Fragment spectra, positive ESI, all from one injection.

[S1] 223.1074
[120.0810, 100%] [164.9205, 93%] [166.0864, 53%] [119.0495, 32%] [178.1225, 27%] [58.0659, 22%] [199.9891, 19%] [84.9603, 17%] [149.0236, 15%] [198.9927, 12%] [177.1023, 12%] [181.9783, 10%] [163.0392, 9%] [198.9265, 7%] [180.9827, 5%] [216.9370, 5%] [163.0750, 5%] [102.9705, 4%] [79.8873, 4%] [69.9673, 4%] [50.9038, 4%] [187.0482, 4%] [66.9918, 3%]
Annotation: Tentatively Glycyl-phenylalanine, NCC(=O)NC(Cc1ccccc1)C(=O)O or a related isomer (C11H14N2O3, [M+H]+). Class: Carboxylic acids and derivatives. The spectrum may be mixed. tR 94 s. CE 35.
Chance of each structure for C11H14N2O3 [M+H]+: Glycyl-phenylalanine, NCC(=O)NC(Cc1ccccc1)C(=O)O 0.42 | something else 0.58
Assigned peaks: m/z 177.1023 C10H13N2O+ (loss of CH2O2) | m/z 166.0864 C9H12NO2+ (loss of C2H3NO) | m/z 163.0750 C10H11O2+ (loss of CH4N2O) | m/z 163.0392 C9H7O3+ (loss of C2H8N2) | m/z 149.0236 C8H5O3+ (loss of C3H10N2) | m/z 120.0810 C8H10N+ | m/z 119.0495 C8H7O+ | m/z 58.0659 C3H8N+

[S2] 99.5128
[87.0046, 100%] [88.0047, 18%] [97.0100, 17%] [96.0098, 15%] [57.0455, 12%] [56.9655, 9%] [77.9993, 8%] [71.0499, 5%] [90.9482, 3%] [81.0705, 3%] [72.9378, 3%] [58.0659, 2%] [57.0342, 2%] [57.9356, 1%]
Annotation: Unknown. The spectrum may be mixed. tR 104 s. CE 35.

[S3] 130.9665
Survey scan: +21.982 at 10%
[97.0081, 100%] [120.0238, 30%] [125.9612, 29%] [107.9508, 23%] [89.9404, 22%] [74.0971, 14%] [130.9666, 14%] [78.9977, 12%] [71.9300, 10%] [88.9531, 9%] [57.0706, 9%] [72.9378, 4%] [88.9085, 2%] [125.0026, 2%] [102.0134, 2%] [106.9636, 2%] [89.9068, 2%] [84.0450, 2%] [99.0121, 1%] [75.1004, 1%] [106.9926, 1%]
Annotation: Unassigned. tR 110 s. CE 35.

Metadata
Acquired on: Thermo Q Exactive HF hybrid Orbitrap
Run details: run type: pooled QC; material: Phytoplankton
Project: Kīlauea lava fuels phytoplankton bloom in the North Pacific Ocean - study of particulate metabolites
Repository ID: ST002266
